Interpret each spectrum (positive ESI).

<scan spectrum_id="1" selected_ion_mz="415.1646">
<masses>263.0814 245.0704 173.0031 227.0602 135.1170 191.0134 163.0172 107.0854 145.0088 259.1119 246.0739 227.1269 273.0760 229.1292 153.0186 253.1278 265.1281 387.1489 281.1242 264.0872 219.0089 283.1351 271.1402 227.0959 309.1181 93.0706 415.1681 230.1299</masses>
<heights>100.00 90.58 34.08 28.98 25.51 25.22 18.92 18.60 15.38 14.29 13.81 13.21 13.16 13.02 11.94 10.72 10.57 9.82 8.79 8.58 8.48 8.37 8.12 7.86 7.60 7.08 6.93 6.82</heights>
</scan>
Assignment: Fragments with one fitting formula: 135.1170 C10H15+, 107.0854 C8H11+, 93.0706 C7H9+. Retention time: 211 s.

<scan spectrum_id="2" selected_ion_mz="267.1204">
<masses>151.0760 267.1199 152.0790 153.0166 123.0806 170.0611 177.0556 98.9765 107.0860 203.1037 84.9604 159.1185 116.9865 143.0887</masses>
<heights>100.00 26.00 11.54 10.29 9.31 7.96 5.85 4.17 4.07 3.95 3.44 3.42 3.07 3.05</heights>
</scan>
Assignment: C12H20NaO5+; most likely C12H20O5 as [M+Na]+. No structure assigned. This ion alone may not settle the call. (p = 0.87). Retention time: 222 s.
Annotated peaks: 267.1199 C12H20NaO5+ precursor; 153.0166 C5H6NaO4+; 151.0760 C9H11O2+; 123.0806 C8H11O+; 107.0860 C8H11+

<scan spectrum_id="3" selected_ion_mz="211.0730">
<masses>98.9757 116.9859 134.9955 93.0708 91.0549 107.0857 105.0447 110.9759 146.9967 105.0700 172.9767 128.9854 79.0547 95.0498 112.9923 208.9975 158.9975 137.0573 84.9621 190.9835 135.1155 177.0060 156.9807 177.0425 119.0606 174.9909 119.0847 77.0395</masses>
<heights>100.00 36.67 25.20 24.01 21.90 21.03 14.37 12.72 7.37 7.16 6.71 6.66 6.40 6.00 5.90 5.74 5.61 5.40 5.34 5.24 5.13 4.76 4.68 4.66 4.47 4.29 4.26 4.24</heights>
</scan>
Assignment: Fragments with one fitting formula: 107.0857 C8H11+, 105.0700 C8H9+, 105.0447 C6H5N2+, 95.0498 C6H7O+, 91.0549 C7H7+, 79.0547 C6H7+. Possible markers: 91.0549 (benzyl or tropylium). Retention time: 214 s.

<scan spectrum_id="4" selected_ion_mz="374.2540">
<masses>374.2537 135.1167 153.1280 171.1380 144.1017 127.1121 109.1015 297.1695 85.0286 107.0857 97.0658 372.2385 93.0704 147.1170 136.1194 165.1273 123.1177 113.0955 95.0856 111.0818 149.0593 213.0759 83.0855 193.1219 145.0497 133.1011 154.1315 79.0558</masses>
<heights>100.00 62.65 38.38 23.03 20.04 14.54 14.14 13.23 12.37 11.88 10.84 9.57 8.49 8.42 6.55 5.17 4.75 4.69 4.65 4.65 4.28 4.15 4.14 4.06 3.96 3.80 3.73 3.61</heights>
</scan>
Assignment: C19H36NO6+; most likely C19H35NO6 as [M+H]+. No structure assigned. (p = 0.80). Retention time: 225 s.
Annotated peaks: 374.2537 C19H36NO6+ precursor; 297.1695 C16H25O5+; 193.1219 C12H17O2+; 171.1380 C10H19O2+; 165.1273 C11H17O+; 153.1280 C10H17O+; 149.0593 C9H9O2+; 147.1170 C11H15+; 145.0497 C6H9O4+; 144.1017 C7H14NO2+; 135.1167 C10H15+; 133.1011 C10H13+; 127.1121 C8H15O+; 123.1177 C9H15+; 113.0955 C7H13O+; 109.1015 C8H13+; 107.0857 C8H11+; 97.0658 C6H9O+; 95.0856 C7H11+; 93.0704 C7H9+; 85.0286 C4H5O2+; 83.0855 C6H11+
Possible structures for C19H35NO6 [M+H]+ (probability): CCCCCC(O)C1CCC(CC(=O)OC(CC(=O)[O-])C[N+](C)(C)C)O1 (in silico): 12%; other: 88%

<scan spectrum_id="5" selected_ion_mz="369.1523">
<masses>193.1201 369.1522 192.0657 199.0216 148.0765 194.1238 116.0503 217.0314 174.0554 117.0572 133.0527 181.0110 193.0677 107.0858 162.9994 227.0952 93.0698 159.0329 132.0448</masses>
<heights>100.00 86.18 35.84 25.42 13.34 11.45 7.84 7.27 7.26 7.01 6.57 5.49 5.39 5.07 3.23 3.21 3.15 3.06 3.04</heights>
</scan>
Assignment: Ion formula probably C16H26NaO8+. This scan alone may not settle the call. (p = 0.78). Retention time: 212 s.
Annotated peaks: 369.1522 C16H26NaO8+ precursor; 217.0314 C6H10NaO7+; 199.0216 C6H8NaO6+; 193.1201 C10H18NaO2+; 181.0110 C6H6NaO5+; 107.0858 C8H11+

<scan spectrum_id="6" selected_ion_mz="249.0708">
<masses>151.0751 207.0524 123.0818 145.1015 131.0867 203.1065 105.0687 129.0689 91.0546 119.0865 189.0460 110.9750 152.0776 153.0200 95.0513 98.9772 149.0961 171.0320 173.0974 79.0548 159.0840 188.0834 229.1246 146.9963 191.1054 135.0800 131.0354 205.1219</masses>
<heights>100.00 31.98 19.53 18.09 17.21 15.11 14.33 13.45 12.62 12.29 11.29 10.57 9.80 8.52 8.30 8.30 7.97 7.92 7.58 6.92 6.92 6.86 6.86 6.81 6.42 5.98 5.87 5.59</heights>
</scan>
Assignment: Fragments with one fitting formula: 149.0961 C10H13O+, 145.1015 C11H13+, 91.0546 C7H7+, 79.0548 C6H7+. Retention time: 224 s.

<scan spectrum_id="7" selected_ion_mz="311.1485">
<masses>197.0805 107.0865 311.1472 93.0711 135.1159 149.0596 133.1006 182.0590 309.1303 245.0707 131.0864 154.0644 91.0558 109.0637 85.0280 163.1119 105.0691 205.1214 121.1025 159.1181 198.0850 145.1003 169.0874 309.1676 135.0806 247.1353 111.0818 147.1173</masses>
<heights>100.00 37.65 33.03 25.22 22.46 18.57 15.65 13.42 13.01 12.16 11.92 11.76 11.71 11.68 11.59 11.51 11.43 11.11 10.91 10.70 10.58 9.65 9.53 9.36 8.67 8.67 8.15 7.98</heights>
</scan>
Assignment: Ion formula C16H23O6+; adduct and structure open. This scan alone may not settle the call. (p = 0.96). Retention time: 214 s.
Annotated peaks: 311.1472 C16H23O6+ precursor; 197.0805 C10H13O4+; 163.1119 C11H15O+; 149.0596 C9H9O2+; 147.1173 C11H15+; 135.0806 C9H11O+; 133.1006 C10H13+; 131.0864 C10H11+; 107.0865 C8H11+; 105.0691 C8H9+; 85.0280 C4H5O2+
Possible structures for C16H22O6 [M+H]+ (probability): CC1=C(C(=O)O)OC2OC3(C)CCC4C(C)CCC1C24OO3: 16%; CC1CCC2C(C3CO3)C(=O)OC3OC4(C)CCC1C32OO4: 8%; other: 76%

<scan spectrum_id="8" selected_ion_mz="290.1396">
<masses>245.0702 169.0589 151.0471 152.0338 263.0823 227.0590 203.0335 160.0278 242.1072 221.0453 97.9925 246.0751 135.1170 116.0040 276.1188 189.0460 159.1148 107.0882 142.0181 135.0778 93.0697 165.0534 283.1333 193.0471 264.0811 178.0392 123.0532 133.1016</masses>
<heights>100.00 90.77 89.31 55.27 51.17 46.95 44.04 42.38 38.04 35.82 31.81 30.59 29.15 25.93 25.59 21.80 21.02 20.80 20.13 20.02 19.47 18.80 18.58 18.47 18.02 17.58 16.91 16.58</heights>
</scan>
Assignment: Fragments with one fitting formula: 135.1170 C10H15+, 133.1016 C10H13+, 93.0697 C7H9+. Retention time: 210 s.

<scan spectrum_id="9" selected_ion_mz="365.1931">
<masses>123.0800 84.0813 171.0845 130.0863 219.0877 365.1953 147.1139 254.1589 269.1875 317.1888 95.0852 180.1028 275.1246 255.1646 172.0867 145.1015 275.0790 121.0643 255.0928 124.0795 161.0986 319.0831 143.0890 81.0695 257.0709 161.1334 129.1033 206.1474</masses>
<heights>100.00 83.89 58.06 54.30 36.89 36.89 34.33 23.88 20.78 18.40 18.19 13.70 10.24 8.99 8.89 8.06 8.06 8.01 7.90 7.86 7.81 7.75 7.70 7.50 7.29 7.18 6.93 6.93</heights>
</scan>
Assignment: C16H33N2O3S2+; most likely C16H32N2O3S2 as [M+H]+. No structure assigned. (p = 0.74). Retention time: 227 s.
Annotated peaks: 365.1953 C16H33N2O3S2+ precursor; 317.1888 C15H29N2O3S+; 275.1246 C12H23N2OS2+; 269.1875 C14H25N2O3+; 219.0877 C10H19OS2+; 180.1028 C10H14NO2+; 171.0845 C9H15OS+; 161.1334 C12H17+; 147.1139 C6H15N2O2+; 145.1015 C11H13+; 143.0890 C8H15S+; 130.0863 C6H12NO2+; 129.1033 C6H13N2O+; 123.0800 C8H11O+; 121.0643 C8H9O+; 95.0852 C7H11+; 84.0813 C5H10N+; 81.0695 C6H9+
Possible structures for C16H32N2O3S2 [M+H]+ (probability): CSCCC(CCCCC(=O)NCCCCC(N)C(=O)O)SC (in silico): 18%; other: 82%

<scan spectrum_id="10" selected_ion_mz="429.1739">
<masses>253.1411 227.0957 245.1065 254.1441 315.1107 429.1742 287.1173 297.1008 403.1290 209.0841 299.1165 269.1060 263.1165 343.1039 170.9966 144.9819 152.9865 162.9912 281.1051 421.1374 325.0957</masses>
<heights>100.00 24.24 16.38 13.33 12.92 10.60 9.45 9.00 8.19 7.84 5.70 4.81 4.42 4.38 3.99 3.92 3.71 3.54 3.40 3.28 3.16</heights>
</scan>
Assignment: C18H30NaO10+; most likely C18H30O10 as [M+Na]+. No structure assigned. This scan alone may not settle the call. (p = 0.87). Retention time: 215 s.
Annotated peaks: 429.1742 C18H30NaO10+ precursor; 253.1411 C12H22NaO4+

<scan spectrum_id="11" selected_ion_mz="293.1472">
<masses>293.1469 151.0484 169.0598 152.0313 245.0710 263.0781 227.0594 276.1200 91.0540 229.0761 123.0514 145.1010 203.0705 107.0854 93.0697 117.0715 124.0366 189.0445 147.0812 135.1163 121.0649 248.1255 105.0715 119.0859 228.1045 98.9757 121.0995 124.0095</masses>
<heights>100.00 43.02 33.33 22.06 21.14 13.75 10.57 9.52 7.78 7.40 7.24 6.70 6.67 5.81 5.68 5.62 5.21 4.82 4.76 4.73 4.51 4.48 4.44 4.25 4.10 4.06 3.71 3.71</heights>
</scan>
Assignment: Ion formula probably C13H22N2NaO4+. Likely class: Carboxylic acids and derivatives. (p = 0.85). Retention time: 210 s.
Annotated peaks: 293.1469 C13H22N2NaO4+ precursor; 276.1200 C13H19NNaO4+; 248.1255 C12H19NNaO3+; 152.0313 C5H7NNaO3+; 151.0484 C5H8N2NaO2+; 147.0812 C10H11O+; 145.1010 C11H13+; 135.1163 C10H15+; 124.0366 C4H7NNaO2+; 121.0649 C8H9O+; 119.0859 C9H11+; 107.0854 C8H11+; 93.0697 C7H9+; 91.0540 C7H7+

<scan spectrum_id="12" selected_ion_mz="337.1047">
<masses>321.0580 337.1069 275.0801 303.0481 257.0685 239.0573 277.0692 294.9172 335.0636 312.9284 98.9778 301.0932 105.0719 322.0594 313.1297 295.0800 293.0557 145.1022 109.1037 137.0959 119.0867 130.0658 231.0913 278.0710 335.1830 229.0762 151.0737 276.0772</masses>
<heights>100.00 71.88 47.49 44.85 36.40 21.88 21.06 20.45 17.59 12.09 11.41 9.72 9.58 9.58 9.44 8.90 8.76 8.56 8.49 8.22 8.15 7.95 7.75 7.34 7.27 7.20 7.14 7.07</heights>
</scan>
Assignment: Ion formula probably C18H18NaO5+. This scan alone may not settle the call. Much of the strong signal is not assigned to this ion. Retention time: 228 s.

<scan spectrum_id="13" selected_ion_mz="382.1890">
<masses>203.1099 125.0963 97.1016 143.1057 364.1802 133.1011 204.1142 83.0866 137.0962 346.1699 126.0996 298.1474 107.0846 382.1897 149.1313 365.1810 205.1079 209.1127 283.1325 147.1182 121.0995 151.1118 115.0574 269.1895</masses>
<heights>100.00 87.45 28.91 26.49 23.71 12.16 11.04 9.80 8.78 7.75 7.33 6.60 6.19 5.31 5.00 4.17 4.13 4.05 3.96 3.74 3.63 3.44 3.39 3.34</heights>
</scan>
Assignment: Ion formula probably C16H32NO7S+. (p = 0.51). Retention time: 208 s.
Annotated peaks: 382.1897 C16H32NO7S+ precursor; 364.1802 C16H30NO6S+; 346.1699 C16H28NO5S+; 298.1474 C15H24NO3S+; 205.1079 C9H17O5+; 203.1099 C10H19O2S+; 137.0962 C9H13O+; 133.1011 C10H13+; 125.0963 C8H13O+; 97.1016 C7H13+; 83.0866 C6H11+

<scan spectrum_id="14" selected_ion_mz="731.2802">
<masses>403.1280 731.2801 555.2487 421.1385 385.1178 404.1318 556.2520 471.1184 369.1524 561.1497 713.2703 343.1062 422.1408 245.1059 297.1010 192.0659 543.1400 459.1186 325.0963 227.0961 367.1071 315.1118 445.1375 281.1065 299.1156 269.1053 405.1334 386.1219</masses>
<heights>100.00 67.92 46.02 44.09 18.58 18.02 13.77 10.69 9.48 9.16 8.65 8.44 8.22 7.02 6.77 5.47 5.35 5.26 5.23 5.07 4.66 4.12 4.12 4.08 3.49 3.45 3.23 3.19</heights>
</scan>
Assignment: Tentative formulas, best first: C39H43N2O12+, score 0.36. Neutral losses: C6H8O6 to 555.2487. Retention time: 213 s.

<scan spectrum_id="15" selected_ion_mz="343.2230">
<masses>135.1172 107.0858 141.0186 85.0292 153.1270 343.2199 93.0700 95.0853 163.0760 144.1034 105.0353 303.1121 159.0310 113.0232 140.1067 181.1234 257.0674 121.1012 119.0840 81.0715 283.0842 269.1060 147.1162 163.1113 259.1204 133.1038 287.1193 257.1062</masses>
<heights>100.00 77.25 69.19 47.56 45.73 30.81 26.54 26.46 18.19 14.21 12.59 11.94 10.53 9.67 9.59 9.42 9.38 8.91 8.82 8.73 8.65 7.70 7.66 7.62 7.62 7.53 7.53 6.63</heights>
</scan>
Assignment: C17H31N2O5+; most likely C17H30N2O5 as [M+H]+. No structure assigned. This scan alone may not settle the call. (p = 0.71). Retention time: 216 s.
Annotated peaks: 343.2199 C17H31N2O5+ precursor; 181.1234 C11H17O2+; 163.1113 C11H15O+; 163.0760 C10H11O2+; 159.0310 C9H5NO2+•; 153.1270 C10H17O+; 147.1162 C11H15+; 141.0186 C6H5O4+; 140.1067 C8H14NO+; 135.1172 C10H15+; 121.1012 C9H13+; 113.0232 C5H5O3+; 107.0858 C8H11+; 95.0853 C7H11+; 93.0700 C7H9+; 85.0292 C4H5O2+

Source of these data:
Source: Homo sapiens
Mass spectrometer: impact
Clinical group: non-type 1 diabetes
Method: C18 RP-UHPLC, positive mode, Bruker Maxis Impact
Material: Urine
Study: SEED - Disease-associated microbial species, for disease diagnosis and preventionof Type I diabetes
